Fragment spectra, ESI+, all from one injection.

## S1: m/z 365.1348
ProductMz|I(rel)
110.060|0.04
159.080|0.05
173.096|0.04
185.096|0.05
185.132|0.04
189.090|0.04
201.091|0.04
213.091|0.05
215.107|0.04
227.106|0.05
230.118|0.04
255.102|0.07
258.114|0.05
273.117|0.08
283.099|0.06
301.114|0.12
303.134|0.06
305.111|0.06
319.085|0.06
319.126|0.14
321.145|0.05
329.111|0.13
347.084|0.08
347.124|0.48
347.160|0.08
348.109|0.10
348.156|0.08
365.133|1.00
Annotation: Composition C17H21N2O7+; not identified further. A better scan would help confirm this. Observed at 2.4 min.

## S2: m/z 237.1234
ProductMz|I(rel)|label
105.070|0.02|C8H9+
107.086|0.02|C8H11+
119.085|0.02|C9H11+
124.076|0.02|C7H10NO+
131.085|0.01|C10H11+
135.080|0.02|C9H11O+
136.076|0.02|C8H10NO+
147.080|0.02|C10H11O+ loss of C2H6N2O2
149.096|0.02|C10H13O+ loss of C2H4N2O2
150.092|0.02|C9H12NO+ loss of C3H5NO2
163.075|0.02|C10H11O2+ loss of C2H6N2O
165.103|0.02|C9H13N2O+ loss of C3H4O2
174.091|0.02|C11H12NO+ loss of CH5NO2
176.107|0.02|C11H14NO+ loss of CH3NO2
177.054|0.01|
177.091|0.02|C11H13O2+ loss of CH4N2O
178.086|0.02|C10H12NO2+ loss of C2H5NO
191.082|0.03|C10H11N2O2+ loss of C2H6O
191.119|0.07|C11H15N2O+ loss of CH2O2
192.102|0.04|C11H14NO2+ loss of CH3NO
193.044|0.04|
193.097|0.04|C10H13N2O2+ loss of C2H4O
201.112|0.03|
209.129|0.02|C11H17N2O2+ loss of CO
219.077|0.03|
219.114|0.15|C12H15N2O2+ loss of H2O
220.097|0.05|C12H14NO3+ loss of NH3
237.124|1.00|precursor
Annotation: Best ion formula, uncertain: C12H17N2O3+. Observed at 2.4 min.

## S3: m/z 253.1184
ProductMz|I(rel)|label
87.055|0.04|C3H7N2O+
93.070|0.04|
109.065|0.05|C7H9O+
119.085|0.06|C9H11+
120.081|0.81|C8H10N+
124.076|0.07|C7H10NO+
133.065|0.05|C9H9O+
133.101|0.04|C10H13+
147.081|0.05|C10H11O+
161.096|0.05|C11H13O+ loss of CH4N2O3
162.092|0.08|C10H12NO+ loss of C2H5NO3
164.108|0.04|C10H14NO+ loss of C2H3NO3
165.091|0.05|C10H13O2+ loss of C2H4N2O2
166.086|1.00|C9H12NO2+ loss of C3H5NO2
175.112|0.04|
180.103|0.04|C10H14NO2+ loss of C2H3NO2
189.091|0.04|
190.087|0.06|C11H12NO2+ loss of CH5NO2
193.100|0.04|
207.114|0.36|C11H15N2O2+ loss of CH2O2
208.097|0.16|C11H14NO3+ loss of CH3NO
209.129|0.05|C11H17N2O2+ loss of CO2
222.113|0.05|
235.109|0.23|
235.145|0.07|
236.092|0.10|C12H14NO4+ loss of NH3
236.129|0.04|
253.119|0.85|precursor
Annotation: [M+H]+ of C12H16N2O4; a weak lead is Ser-phe, NC(CO)C(=O)NC(Cc1ccccc1)C(=O)O or something close to it. Class: Carboxylic acids and derivatives. Observed at 2.4 min.
Chance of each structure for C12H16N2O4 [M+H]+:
Ser-phe, NC(CO)C(=O)NC(Cc1ccccc1)C(=O)O, p=50%
something else, p=50%

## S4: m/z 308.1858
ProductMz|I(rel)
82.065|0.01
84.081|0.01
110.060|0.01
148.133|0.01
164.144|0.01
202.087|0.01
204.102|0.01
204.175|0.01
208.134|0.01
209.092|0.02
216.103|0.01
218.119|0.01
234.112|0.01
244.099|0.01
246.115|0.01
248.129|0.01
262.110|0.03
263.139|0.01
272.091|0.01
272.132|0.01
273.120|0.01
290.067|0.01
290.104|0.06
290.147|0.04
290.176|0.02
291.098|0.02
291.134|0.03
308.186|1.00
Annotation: Best ion formula, uncertain: C17H26NO4+. A better scan would help confirm this. Observed at 2.4 min.

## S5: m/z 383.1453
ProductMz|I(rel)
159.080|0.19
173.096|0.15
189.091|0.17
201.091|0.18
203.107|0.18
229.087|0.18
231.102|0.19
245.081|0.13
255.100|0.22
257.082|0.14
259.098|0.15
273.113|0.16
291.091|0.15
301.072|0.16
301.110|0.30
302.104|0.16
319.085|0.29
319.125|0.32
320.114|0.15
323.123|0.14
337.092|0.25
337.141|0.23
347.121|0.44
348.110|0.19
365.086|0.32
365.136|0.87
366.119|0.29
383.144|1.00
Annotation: Best ion formula, uncertain: C17H23N2O8+. Observed at 2.4 min.

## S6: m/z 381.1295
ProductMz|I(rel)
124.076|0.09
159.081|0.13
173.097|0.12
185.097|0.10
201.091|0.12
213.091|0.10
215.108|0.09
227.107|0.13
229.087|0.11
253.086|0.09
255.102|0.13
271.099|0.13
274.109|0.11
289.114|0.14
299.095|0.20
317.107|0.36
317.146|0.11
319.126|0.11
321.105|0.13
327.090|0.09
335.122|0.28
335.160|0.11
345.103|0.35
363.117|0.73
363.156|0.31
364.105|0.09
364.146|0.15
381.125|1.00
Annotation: Small ions: 124.076 C7H10NO+. No formula scored well. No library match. Observed at 2.5 min.

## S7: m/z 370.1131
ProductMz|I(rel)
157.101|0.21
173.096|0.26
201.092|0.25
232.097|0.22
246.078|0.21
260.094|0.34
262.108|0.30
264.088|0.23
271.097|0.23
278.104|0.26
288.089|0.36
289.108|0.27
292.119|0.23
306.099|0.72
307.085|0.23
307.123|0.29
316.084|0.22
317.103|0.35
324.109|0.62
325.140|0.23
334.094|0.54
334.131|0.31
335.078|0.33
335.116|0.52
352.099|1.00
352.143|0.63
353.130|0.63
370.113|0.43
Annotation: Best ion formula, uncertain: C16H20NO9+. Observed at 2.5 min.

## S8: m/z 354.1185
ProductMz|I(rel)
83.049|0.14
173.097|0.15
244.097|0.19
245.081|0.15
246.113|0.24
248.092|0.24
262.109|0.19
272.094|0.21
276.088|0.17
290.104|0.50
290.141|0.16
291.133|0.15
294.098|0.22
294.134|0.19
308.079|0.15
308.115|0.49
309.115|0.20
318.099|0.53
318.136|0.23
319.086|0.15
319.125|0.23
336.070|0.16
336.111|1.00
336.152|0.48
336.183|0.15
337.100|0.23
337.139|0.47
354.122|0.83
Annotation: Best ion formula, uncertain: C16H20NO8+. Observed at 2.5 min.

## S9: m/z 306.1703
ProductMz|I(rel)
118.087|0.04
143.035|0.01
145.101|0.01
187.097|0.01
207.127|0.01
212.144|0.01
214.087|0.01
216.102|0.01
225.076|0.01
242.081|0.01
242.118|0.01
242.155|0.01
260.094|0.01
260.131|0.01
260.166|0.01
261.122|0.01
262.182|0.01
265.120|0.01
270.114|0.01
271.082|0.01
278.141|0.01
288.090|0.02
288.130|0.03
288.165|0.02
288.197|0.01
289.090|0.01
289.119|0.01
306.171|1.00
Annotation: Best ion formula, uncertain: C17H24NO4+. Observed at 2.5 min.

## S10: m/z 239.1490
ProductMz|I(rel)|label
87.044|0.02|
89.060|1.00|C4H9O2+ (piece *CCOCCO)
95.049|0.01|
105.034|0.19|C7H5O+
107.071|0.04|
114.066|0.02|
119.086|0.01|
126.092|0.04|
133.086|0.39|C6H13O3+ (piece *CCOCCOCCO)
151.097|0.03|
163.076|0.15|
175.076|0.01|
176.107|0.01|
177.113|0.03|
193.085|0.01|
193.099|0.01|
194.082|0.01|
194.118|0.01|
195.125|0.02|
221.093|0.03|
221.130|0.05|
Annotation: [M+H]+ of C10H22O6, probably pentaethylene glycol, OCCOCCOCCOCCOCCO. Observed at 2.5 min.
Chance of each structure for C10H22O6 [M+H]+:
pentaethylene glycol, OCCOCCOCCOCCOCCO, p=82%
something else, p=18%

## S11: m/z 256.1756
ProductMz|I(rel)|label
89.060|1.00|C4H9O2+ (piece *CCOCCO)
98.060|0.03|
107.070|0.04|
109.065|0.02|
110.060|0.02|
122.097|0.02|
133.086|0.64|C6H13O3+ (piece *CCOCCOCCO)
138.128|0.02|
140.071|0.02|
151.076|0.02|
151.097|0.06|C6H15O4+ (piece *OCCOCCOCCO)
164.071|0.02|
164.107|0.04|
177.113|0.10|C8H17O4+ (piece *CCOCCOCCOCCO)
182.118|0.13|
192.103|0.03|
195.124|0.05|
196.096|0.02|
196.133|0.12|
210.112|0.02|
210.149|0.04|
220.061|0.02|
220.097|0.02|
238.072|0.03|
238.106|0.07|
238.143|0.04|
238.182|0.02|
239.149|0.64|C10H23O6+ loss of NH3
Annotation: [M+NH4]+ of C10H22O6, probably pentaethylene glycol, OCCOCCOCCOCCOCCO. Observed at 2.5 min.
Chance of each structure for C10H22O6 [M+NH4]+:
pentaethylene glycol, OCCOCCOCCOCCOCCO, p=89%
something else, p=11%

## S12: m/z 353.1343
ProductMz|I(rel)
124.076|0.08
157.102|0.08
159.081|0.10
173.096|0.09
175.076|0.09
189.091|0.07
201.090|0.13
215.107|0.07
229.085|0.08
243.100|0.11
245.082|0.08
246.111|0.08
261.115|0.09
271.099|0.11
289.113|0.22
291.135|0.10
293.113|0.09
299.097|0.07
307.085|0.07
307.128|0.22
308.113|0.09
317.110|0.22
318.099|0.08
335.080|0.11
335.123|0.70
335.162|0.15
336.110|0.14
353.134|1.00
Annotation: Best ion formula, uncertain: C16H21N2O7+. Observed at 2.6 min.

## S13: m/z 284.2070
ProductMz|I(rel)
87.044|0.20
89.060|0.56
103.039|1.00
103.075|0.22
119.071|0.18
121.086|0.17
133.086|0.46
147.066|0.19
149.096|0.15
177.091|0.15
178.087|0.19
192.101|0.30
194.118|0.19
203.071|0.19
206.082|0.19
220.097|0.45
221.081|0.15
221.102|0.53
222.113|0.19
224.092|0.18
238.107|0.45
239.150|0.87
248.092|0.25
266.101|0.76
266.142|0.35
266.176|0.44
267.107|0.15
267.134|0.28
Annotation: Ion C12H30NO6+, likely [M+NH4]+ of C12H26O6; structure open. Observed at 2.6 min.

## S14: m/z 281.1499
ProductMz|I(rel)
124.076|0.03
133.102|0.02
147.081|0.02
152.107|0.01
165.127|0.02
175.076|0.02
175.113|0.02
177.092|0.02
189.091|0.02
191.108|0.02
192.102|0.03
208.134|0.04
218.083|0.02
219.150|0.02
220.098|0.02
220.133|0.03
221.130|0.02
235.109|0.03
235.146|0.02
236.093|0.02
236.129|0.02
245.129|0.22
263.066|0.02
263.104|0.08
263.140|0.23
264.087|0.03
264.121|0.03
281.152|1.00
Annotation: Mass differences fit H2O to 263.140, 2 H2O to 245.129, C2H6O to 235.109. Small ions: 152.107 C9H14NO+, 124.076 C7H10NO+. No formula scored well. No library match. Observed at 2.6 min.

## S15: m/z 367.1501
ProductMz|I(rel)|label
120.081|0.14|C8H10N+
161.096|0.07|C11H13O+
173.097|0.06|C12H13O+
187.076|0.06|C12H11O2+
189.091|0.06|C12H13O2+
199.076|0.06|C13H11O2+
201.091|0.09|C13H13O2+
213.092|0.07|C14H13O2+
229.086|0.11|C14H13O3+
231.102|0.07|C14H15O3+
241.086|0.06|C15H13O3+
243.103|0.08|C15H15O3+
257.080|0.09|
275.096|0.09|
285.078|0.07|
285.115|0.08|
303.091|0.14|
303.124|0.15|
304.119|0.07|C16H18NO5+ loss of CH5NO2
307.129|0.08|C15H19N2O5+ loss of C2H4O2
321.104|0.17|
321.142|0.11|
331.087|0.09|
331.127|0.22|
349.099|0.31|
349.140|0.50|C17H21N2O6+ loss of H2O
350.122|0.08|
367.150|1.00|precursor
Annotation: Composition C17H23N2O7+; not identified further. A better scan would help confirm this. Observed at 2.6 min.

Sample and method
Source given for the study: environmental samples
MS platform: Q Exactive
Preparation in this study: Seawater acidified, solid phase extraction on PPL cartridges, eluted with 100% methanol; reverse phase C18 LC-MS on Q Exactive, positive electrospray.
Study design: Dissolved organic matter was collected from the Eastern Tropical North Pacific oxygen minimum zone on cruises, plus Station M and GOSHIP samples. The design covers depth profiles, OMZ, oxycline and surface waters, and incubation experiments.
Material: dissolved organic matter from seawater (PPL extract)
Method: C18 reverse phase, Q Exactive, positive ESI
Extract: solid phase extraction (PPL), methanol
Dataset: Lab ETNP 2017 and 2018
